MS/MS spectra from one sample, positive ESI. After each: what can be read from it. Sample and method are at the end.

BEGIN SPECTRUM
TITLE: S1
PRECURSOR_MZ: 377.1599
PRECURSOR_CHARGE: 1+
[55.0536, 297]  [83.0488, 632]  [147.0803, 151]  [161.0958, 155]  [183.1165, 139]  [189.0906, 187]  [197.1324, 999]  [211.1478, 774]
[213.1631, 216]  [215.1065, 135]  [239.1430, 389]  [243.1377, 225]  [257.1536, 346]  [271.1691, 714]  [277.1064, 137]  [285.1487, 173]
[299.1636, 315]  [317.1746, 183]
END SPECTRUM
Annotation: C20H25O7+; most likely C20H24O7 as [M+H]+. No structure assigned. (p = 0.89). Elutes at 140 s.
Peak assignments: 55.0536 C4H7+; 83.0488 C5H7O+; 147.0803 C10H11O+; 161.0958 C11H13O+; 183.1165 C14H15+; 189.0906 C12H13O2+; 197.1324 C15H17+; 211.1478 C16H19+; 213.1631 C16H21+; 215.1065 C14H15O2+; 239.1430 C17H19O+; 243.1377 C16H19O2+; 257.1536 C17H21O2+; 271.1691 C18H23O2+; 277.1064 C15H17O5+; 285.1487 C18H21O3+ loss of C2H4O4; 299.1636 C19H23O3+ loss of CH2O4

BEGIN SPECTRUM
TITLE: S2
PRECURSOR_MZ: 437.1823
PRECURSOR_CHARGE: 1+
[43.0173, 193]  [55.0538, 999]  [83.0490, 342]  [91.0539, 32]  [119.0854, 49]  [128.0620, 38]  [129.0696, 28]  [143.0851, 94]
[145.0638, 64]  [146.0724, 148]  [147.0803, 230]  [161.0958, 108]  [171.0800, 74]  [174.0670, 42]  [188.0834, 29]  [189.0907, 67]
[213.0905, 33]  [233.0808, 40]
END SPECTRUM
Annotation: Ion formula probably C22H29O9+. (p = 0.70). Elutes at 141 s.
Peak assignments: 43.0173 C2H3O+; 55.0538 C4H7+; 83.0490 C5H7O+; 119.0854 C9H11+; 143.0851 C11H11+; 145.0638 C10H9O+; 146.0724 C10H10O+•; 147.0803 C10H11O+; 161.0958 C11H13O+; 171.0800 C12H11O+; 189.0907 C12H13O2+

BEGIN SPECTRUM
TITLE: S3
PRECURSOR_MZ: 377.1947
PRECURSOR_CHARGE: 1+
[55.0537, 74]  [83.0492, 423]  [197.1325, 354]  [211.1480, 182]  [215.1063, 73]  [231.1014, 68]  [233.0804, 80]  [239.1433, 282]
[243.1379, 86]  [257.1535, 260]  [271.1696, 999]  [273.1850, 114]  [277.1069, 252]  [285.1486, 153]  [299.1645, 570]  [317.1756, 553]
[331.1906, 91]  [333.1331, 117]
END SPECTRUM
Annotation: C21H29O6+; most likely C21H28O6 as [M+H]+. No structure assigned. (p = 0.87). Elutes at 141 s.
Peak assignments: 55.0537 C4H7+; 83.0492 C5H7O+; 197.1325 C15H17+; 211.1480 C16H19+; 215.1063 C14H15O2+; 231.1014 C14H15O3+; 233.0804 C13H13O4+; 239.1433 C17H19O+; 243.1379 C16H19O2+; 257.1535 C17H21O2+; 271.1696 C18H23O2+; 273.1850 C18H25O2+; 277.1069 C15H17O5+; 285.1486 C18H21O3+ loss of C3H8O3; 299.1645 C19H23O3+ loss of C2H6O3; 317.1756 C19H25O4+ loss of C2H4O2; 331.1906 C20H27O4+ loss of CH2O2; 333.1331 C18H21O6+ loss of C3H8

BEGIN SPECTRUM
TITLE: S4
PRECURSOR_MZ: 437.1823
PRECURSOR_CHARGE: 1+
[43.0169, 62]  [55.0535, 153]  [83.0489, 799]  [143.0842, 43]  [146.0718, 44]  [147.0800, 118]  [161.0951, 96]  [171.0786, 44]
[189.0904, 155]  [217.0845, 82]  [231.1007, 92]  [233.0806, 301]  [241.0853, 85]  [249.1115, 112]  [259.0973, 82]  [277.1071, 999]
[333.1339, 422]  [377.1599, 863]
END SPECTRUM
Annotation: Losses from the precursor: C2H4O2 to 377.1599. By mass alone: 55.0535 C4H7+, 43.0169 C2H3O+. Tentative formulas, best first: C23H25N4O5+ (score 0.50, explains 98%); C22H29O9+ (score 0.18, explains 95%). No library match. Elutes at 143 s.

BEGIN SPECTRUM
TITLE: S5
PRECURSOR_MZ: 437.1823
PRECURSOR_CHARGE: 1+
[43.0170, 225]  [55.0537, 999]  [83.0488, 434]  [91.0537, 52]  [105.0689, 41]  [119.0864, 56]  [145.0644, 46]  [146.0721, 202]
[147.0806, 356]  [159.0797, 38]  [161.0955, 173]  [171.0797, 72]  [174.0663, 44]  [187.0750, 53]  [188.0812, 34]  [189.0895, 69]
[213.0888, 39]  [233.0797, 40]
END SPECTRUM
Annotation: Ion formula probably C22H29O9+. (p = 0.70). Elutes at 143 s.
Peak assignments: 43.0170 C2H3O+; 55.0537 C4H7+; 83.0488 C5H7O+; 91.0537 C7H7+; 105.0689 C8H9+; 145.0644 C10H9O+; 146.0721 C10H10O+•; 147.0806 C10H11O+; 161.0955 C11H13O+; 171.0797 C12H11O+; 187.0750 C12H11O2+; 189.0895 C12H13O2+

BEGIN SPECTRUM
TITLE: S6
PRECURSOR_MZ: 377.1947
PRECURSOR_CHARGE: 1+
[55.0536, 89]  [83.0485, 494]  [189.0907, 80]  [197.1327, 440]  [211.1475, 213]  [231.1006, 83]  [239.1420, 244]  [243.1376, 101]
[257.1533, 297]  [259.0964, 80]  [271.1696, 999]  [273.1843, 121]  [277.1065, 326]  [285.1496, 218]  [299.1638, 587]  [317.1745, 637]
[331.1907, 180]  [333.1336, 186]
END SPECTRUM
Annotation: C21H29O6+; most likely C21H28O6 as [M+H]+. No structure assigned. (p = 0.87). Elutes at 143 s.
Peak assignments: 55.0536 C4H7+; 83.0485 C5H7O+; 189.0907 C12H13O2+; 197.1327 C15H17+; 211.1475 C16H19+; 231.1006 C14H15O3+; 239.1420 C17H19O+; 243.1376 C16H19O2+; 257.1533 C17H21O2+; 259.0964 C15H15O4+; 271.1696 C18H23O2+; 273.1843 C18H25O2+; 277.1065 C15H17O5+; 285.1496 C18H21O3+ loss of C3H8O3; 299.1638 C19H23O3+ loss of C2H6O3; 317.1745 C19H25O4+ loss of C2H4O2; 331.1907 C20H27O4+ loss of CH2O2; 333.1336 C18H21O6+ loss of C3H8

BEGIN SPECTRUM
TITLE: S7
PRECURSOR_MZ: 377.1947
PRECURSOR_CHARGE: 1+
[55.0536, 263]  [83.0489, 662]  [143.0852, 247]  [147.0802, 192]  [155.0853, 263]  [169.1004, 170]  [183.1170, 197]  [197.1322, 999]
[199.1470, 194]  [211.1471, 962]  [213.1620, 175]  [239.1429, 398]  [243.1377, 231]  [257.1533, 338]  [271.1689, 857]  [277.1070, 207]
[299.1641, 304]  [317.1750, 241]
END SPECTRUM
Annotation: C21H29O6+; most likely C21H28O6 as [M+H]+. No structure assigned. (p = 0.88). Elutes at 143 s.
Peak assignments: 55.0536 C4H7+; 83.0489 C5H7O+; 143.0852 C11H11+; 147.0802 C10H11O+; 155.0853 C12H11+; 169.1004 C13H13+; 183.1170 C14H15+; 197.1322 C15H17+; 199.1470 C15H19+; 211.1471 C16H19+; 213.1620 C16H21+; 239.1429 C17H19O+; 243.1377 C16H19O2+; 257.1533 C17H21O2+; 271.1689 C18H23O2+; 277.1070 C15H17O5+; 299.1641 C19H23O3+ loss of C2H6O3; 317.1750 C19H25O4+ loss of C2H4O2

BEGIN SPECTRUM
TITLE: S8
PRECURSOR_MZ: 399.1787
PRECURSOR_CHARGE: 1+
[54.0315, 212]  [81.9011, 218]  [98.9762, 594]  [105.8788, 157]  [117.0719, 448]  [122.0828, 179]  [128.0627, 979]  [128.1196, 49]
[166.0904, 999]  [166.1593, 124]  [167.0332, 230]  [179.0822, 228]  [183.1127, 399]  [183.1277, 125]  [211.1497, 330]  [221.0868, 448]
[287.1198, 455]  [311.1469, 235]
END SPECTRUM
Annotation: Ion formula probably C21H28NaO6+. A better scan would help confirm this. Much of the strong signal is not assigned to this ion. Elutes at 144 s.

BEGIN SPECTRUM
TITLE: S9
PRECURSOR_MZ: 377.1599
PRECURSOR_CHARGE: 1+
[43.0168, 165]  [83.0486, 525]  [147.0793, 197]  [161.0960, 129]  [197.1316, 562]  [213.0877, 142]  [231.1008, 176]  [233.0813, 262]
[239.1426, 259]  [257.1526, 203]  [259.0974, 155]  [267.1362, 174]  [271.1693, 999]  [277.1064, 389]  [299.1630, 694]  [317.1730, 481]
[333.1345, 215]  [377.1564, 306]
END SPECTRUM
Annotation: C20H25O7+; most likely C20H24O7 as [M+H]+. No structure assigned. (p = 0.89). Elutes at 144 s.
Peak assignments: 43.0168 C2H3O+; 83.0486 C5H7O+; 147.0793 C10H11O+; 161.0960 C11H13O+; 197.1316 C15H17+; 231.1008 C14H15O3+; 233.0813 C13H13O4+; 239.1426 C17H19O+; 257.1526 C17H21O2+; 259.0974 C15H15O4+; 267.1362 C18H19O2+; 271.1693 C18H23O2+; 277.1064 C15H17O5+; 299.1630 C19H23O3+ loss of CH2O4; 333.1345 C18H21O6+ loss of C2H4O; 377.1564 precursor

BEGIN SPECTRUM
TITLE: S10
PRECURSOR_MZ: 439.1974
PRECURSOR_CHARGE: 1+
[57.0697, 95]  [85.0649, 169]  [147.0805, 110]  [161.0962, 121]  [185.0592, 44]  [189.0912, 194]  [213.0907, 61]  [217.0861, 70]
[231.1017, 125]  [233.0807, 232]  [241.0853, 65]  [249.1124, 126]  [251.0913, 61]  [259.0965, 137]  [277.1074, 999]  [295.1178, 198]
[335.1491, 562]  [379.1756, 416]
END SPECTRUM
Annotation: Losses from the precursor: C2H4O2 to 379.1756. By mass alone: 57.0697 C4H9+. Tentative formulas, best first: C22H31O9+ (score 0.35, explains 100%). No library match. Elutes at 146 s.

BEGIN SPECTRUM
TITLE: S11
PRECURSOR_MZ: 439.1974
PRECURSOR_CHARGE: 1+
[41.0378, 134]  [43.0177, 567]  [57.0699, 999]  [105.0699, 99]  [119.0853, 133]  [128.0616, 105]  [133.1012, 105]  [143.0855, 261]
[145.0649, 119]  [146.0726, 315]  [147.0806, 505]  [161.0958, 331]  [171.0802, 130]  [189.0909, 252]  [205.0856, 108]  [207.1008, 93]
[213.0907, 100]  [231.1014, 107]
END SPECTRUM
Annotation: Ion formula probably C22H31O9+. This ion alone may not settle the call. (p = 0.83). Elutes at 147 s.
Peak assignments: 41.0378 C3H5+; 43.0177 C2H3O+; 57.0699 C4H9+; 105.0699 C8H9+; 119.0853 C9H11+; 128.0616 C10H8+•; 133.1012 C10H13+; 143.0855 C11H11+; 145.0649 C10H9O+; 146.0726 C10H10O+•; 147.0806 C10H11O+; 161.0958 C11H13O+; 171.0802 C12H11O+; 189.0909 C12H13O2+; 205.0856 C12H13O3+; 207.1008 C12H15O3+; 213.0907 C14H13O2+; 231.1014 C14H15O3+

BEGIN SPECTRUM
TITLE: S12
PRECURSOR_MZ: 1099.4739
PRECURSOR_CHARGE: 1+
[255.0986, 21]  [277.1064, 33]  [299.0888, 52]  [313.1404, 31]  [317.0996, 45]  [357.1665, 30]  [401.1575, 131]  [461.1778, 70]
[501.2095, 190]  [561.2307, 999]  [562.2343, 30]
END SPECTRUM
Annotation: The ion is C54H76NaO22+. This ion alone may not settle the call. Much of the strong signal is not assigned to this ion. Elutes at 148 s.

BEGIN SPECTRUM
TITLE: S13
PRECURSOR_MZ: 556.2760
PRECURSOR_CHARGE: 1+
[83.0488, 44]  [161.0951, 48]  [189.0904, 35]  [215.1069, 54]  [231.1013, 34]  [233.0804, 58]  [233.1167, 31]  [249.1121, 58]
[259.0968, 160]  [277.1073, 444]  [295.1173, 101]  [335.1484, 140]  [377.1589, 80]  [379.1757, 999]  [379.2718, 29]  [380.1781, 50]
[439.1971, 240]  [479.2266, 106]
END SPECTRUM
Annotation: Tentative formulas, best first: C27H42NO11+ (score 0.23, explains 96%). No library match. Elutes at 148 s.

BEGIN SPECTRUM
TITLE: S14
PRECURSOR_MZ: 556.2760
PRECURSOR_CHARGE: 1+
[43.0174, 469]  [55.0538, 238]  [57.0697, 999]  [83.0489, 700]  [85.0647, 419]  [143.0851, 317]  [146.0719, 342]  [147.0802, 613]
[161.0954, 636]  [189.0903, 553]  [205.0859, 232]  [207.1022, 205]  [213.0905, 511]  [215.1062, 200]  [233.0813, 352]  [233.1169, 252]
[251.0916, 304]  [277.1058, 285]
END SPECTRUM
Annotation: Ion formula probably C27H42NO11+. (p = 0.62). Elutes at 148 s.
Peak assignments: 43.0174 C2H3O+; 55.0538 C4H7+; 57.0697 C4H9+; 83.0489 C5H7O+; 85.0647 C5H9O+; 143.0851 C11H11+; 146.0719 C10H10O+•; 147.0802 C10H11O+; 161.0954 C11H13O+; 189.0903 C12H13O2+; 205.0859 C12H13O3+; 207.1022 C12H15O3+; 213.0905 C14H13O2+; 215.1062 C14H15O2+; 233.0813 C13H13O4+; 233.1169 C14H17O3+; 251.0916 C13H15O5+; 277.1058 C15H17O5+

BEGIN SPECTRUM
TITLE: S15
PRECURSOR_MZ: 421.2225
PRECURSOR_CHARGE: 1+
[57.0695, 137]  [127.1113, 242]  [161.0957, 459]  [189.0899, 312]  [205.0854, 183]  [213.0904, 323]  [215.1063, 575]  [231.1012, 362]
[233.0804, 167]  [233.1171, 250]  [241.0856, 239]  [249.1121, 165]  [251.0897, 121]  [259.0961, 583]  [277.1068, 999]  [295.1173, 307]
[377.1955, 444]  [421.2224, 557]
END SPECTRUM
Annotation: Ion formula probably C23H33O7+. (p = 0.59). Elutes at 149 s.
Peak assignments: 57.0695 C4H9+; 127.1113 C8H15O+; 161.0957 C11H13O+; 189.0899 C12H13O2+; 205.0854 C12H13O3+; 213.0904 C14H13O2+; 215.1063 C14H15O2+; 231.1012 C14H15O3+; 233.0804 C13H13O4+; 233.1171 C14H17O3+; 249.1121 C14H17O4+; 251.0897 C13H15O5+; 259.0961 C15H15O4+; 277.1068 C15H17O5+; 295.1173 C15H19O6+; 377.1955 C21H29O6+ loss of C2H4O; 421.2224 precursor

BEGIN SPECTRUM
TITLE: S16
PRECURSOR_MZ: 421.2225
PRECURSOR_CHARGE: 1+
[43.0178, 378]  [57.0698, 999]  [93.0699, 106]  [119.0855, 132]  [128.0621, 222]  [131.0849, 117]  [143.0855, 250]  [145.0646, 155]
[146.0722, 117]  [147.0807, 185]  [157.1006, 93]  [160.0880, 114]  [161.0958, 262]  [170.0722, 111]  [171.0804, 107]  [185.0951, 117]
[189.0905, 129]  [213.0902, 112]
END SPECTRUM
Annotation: C23H33O7+; most likely C23H32O7 as [M+H]+. No structure assigned. (p = 0.90). Elutes at 149 s.
Peak assignments: 43.0178 C2H3O+; 57.0698 C4H9+; 93.0699 C7H9+; 119.0855 C9H11+; 128.0621 C10H8+•; 131.0849 C10H11+; 143.0855 C11H11+; 145.0646 C10H9O+; 146.0722 C10H10O+•; 147.0807 C10H11O+; 157.1006 C12H13+; 160.0880 C11H12O+•; 161.0958 C11H13O+; 170.0722 C12H10O+•; 171.0804 C12H11O+; 185.0951 C13H13O+; 189.0905 C12H13O2+; 213.0902 C14H13O2+

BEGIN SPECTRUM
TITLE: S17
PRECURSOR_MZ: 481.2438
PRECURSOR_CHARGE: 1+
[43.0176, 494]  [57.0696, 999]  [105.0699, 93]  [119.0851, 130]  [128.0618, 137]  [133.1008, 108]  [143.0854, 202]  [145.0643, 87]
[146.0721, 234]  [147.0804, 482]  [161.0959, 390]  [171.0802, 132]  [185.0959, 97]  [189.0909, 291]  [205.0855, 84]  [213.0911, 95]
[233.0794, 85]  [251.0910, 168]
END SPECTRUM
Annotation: Ion formula probably C25H37O9+. (p = 0.56). Elutes at 150 s.
Peak assignments: 43.0176 C2H3O+; 57.0696 C4H9+; 105.0699 C8H9+; 119.0851 C9H11+; 128.0618 C10H8+•; 133.1008 C10H13+; 143.0854 C11H11+; 145.0643 C10H9O+; 146.0721 C10H10O+•; 147.0804 C10H11O+; 161.0959 C11H13O+; 171.0802 C12H11O+; 185.0959 C13H13O+; 189.0909 C12H13O2+; 205.0855 C12H13O3+; 213.0911 C14H13O2+; 233.0794 C13H13O4+; 251.0910 C13H15O5+

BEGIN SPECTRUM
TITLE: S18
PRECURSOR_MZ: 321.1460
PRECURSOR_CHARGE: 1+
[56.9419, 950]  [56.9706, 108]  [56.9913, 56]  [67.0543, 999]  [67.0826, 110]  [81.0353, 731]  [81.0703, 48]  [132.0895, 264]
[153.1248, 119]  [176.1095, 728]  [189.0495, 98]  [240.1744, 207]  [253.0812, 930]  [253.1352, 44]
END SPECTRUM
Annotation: Ion formula probably C19H22NaO3+. This ion alone may not settle the call. Much of the strong signal is not assigned to this ion. Elutes at 152 s.

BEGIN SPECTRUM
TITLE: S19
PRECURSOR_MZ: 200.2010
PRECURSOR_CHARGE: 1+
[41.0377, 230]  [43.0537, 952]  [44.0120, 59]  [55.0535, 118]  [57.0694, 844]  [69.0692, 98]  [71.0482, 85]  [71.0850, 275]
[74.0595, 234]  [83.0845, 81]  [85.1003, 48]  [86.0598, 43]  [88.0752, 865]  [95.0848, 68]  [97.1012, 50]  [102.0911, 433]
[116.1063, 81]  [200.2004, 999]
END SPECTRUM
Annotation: [M+H]+ of C12H25NO; a weak lead is Dodecanamide, CCCCCCCCCCCC(N)=O or something close to it. (p = 0.62). Elutes at 154 s.
Structure candidates for C12H25NO [M+H]+, most likely first: Dodecanamide, CCCCCCCCCCCC(N)=O 62%; none of these 38%
Peak assignments: 41.0377 C3H5+; 43.0537 C3H7+; 44.0120 CH2NO+; 55.0535 C4H7+; 57.0694 C4H9+; 69.0692 C5H9+; 71.0482 C4H7O+; 71.0850 C5H11+; 74.0595 C3H8NO+; 83.0845 C6H11+; 85.1003 C6H13+; 86.0598 C4H8NO+; 88.0752 C4H10NO+; 95.0848 C7H11+; 97.1012 C7H13+; 102.0911 C5H12NO+ loss of C7H14; 116.1063 C6H14NO+ loss of C6H12; 200.2004 precursor

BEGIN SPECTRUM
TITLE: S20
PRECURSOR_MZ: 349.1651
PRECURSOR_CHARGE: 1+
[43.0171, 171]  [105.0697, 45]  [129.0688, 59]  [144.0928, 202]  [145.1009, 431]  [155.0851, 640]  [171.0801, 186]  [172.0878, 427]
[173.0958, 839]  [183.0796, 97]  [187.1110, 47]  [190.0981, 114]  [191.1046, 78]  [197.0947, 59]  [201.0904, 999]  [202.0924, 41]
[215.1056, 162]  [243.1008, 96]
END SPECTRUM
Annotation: Ion formula probably C19H25O6+. (p = 0.64). Elutes at 155 s.
Peak assignments: 43.0171 C2H3O+; 105.0697 C8H9+; 129.0688 C10H9+; 144.0928 C11H12+•; 145.1009 C11H13+; 155.0851 C12H11+; 171.0801 C12H11O+; 172.0878 C12H12O+•; 173.0958 C12H13O+; 183.0796 C13H11O+; 187.1110 C13H15O+; 190.0981 C12H14O2+•; 197.0947 C14H13O+; 201.0904 C13H13O2+; 215.1056 C14H15O2+; 243.1008 C15H15O3+

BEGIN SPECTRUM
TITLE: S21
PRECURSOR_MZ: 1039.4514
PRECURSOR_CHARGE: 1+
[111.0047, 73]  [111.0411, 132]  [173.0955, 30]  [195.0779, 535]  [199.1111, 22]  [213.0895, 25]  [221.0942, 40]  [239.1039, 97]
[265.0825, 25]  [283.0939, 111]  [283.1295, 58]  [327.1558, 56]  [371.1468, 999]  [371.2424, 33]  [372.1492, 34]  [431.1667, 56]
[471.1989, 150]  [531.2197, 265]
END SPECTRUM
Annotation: Ion formula probably C52H72NaO20+. (p = 0.54). Elutes at 156 s.
Structure candidates for C26H36O10 [2M+Na]+, most likely first: Nortrilobolide, CC=C(C)C(=O)OC1CC2C(=C1C)C1OC(=O)C(C)(O)C1(O)C(OC(=O)CCC)CC2(C)OC(C)=O 24%; none of these 76%
Peak assignments: 111.0047 C3H4NaO3+; 111.0411 C4H8NaO2+; 195.0779 C12H12NaO+; 239.1039 C14H16NaO2+; 283.1295 C16H20NaO3+

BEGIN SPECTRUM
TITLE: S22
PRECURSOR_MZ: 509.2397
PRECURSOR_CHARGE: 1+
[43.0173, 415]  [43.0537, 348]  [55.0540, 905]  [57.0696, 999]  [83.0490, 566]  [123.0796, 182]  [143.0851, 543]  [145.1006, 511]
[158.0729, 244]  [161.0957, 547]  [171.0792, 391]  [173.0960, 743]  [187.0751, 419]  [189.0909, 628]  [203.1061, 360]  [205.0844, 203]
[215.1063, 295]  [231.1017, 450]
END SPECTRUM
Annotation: [M+H]+ of C26H36O10; best candidate, uncertain: Nortrilobolide, CC=C(C)C(=O)OC1CC2C(=C1C)C1OC(=O)C(C)(O)C1(O)C(OC(=O)CCC)CC2(C)OC(C)=O. (p = 0.55). Elutes at 156 s.
Structure candidates for C26H36O10 [M+H]+, most likely first: Nortrilobolide, CC=C(C)C(=O)OC1CC2C(=C1C)C1OC(=O)C(C)(O)C1(O)C(OC(=O)CCC)CC2(C)OC(C)=O 55%; none of these 45%
Peak assignments: 43.0173 C2H3O+; 43.0537 C3H7+; 55.0540 C4H7+; 57.0696 C4H9+; 83.0490 C5H7O+; 123.0796 C8H11O+; 143.0851 C11H11+; 145.1006 C11H13+; 158.0729 C11H10O+•; 161.0957 C11H13O+; 171.0792 C12H11O+; 173.0960 C12H13O+; 187.0751 C12H11O2+; 189.0909 C12H13O2+; 203.1061 C13H15O2+; 205.0844 C12H13O3+; 215.1063 C14H15O2+; 231.1017 C14H15O3+

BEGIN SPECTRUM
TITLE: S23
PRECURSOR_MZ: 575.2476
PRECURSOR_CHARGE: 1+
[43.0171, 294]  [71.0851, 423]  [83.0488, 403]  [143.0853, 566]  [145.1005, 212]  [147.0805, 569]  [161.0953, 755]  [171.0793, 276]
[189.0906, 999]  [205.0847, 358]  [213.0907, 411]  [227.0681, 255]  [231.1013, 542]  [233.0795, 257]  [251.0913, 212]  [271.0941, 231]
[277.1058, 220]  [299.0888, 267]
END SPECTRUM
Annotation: C28H40NaO11+; most likely C28H40O11 as [M+Na]+. No structure assigned. This ion alone may not settle the call. (p = 0.85). Elutes at 159 s.
Peak assignments: 43.0171 C2H3O+; 71.0851 C5H11+; 83.0488 C5H7O+; 143.0853 C11H11+; 145.1005 C11H13+; 147.0805 C10H11O+; 161.0953 C11H13O+; 171.0793 C12H11O+; 189.0906 C12H13O2+; 205.0847 C12H13O3+; 213.0907 C14H13O2+; 231.1013 C14H15O3+; 251.0913 C13H15O5+

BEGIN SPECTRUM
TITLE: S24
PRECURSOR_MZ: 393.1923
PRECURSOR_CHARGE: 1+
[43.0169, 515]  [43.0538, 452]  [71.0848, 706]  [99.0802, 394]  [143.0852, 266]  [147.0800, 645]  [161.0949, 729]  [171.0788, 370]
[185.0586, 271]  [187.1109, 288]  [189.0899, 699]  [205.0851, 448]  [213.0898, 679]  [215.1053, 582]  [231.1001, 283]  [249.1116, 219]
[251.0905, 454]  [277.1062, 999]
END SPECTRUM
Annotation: C21H29O7+; most likely C21H28O7 as [M+H]+. No structure assigned. (p = 0.79). Elutes at 161 s.
Peak assignments: 43.0169 C2H3O+; 43.0538 C3H7+; 71.0848 C5H11+; 99.0802 C6H11O+; 143.0852 C11H11+; 147.0800 C10H11O+; 161.0949 C11H13O+; 171.0788 C12H11O+; 185.0586 C12H9O2+; 187.1109 C13H15O+; 189.0899 C12H13O2+; 205.0851 C12H13O3+; 213.0898 C14H13O2+; 215.1053 C14H15O2+; 231.1001 C14H15O3+; 249.1116 C14H17O4+; 251.0905 C13H15O5+; 277.1062 C15H17O5+

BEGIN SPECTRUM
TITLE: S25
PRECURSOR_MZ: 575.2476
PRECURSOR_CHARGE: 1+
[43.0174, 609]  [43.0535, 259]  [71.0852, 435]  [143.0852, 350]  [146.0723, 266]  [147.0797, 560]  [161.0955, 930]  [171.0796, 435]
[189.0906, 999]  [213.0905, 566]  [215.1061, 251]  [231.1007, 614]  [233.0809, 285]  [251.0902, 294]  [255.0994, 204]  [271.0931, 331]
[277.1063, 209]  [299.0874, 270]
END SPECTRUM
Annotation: C28H40NaO11+; most likely C28H40O11 as [M+Na]+. No structure assigned. This ion alone may not settle the call. (p = 0.90). Elutes at 162 s.
Peak assignments: 43.0174 C2H3O+; 43.0535 C3H7+; 71.0852 C5H11+; 143.0852 C11H11+; 146.0723 C10H10O+•; 147.0797 C10H11O+; 161.0955 C11H13O+; 171.0796 C12H11O+; 189.0906 C12H13O2+; 213.0905 C14H13O2+; 215.1061 C14H15O2+; 231.1007 C14H15O3+; 233.0809 C13H13O4+; 251.0902 C13H15O5+; 271.0931 C14H16NaO4+; 277.1063 C15H17O5+; 299.0874 C15H16NaO5+

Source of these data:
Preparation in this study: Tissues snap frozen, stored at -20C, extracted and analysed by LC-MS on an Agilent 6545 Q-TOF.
Run type: standard
Material: thapsigargicin
Data set: Thapsia Chemical Defense
Tags: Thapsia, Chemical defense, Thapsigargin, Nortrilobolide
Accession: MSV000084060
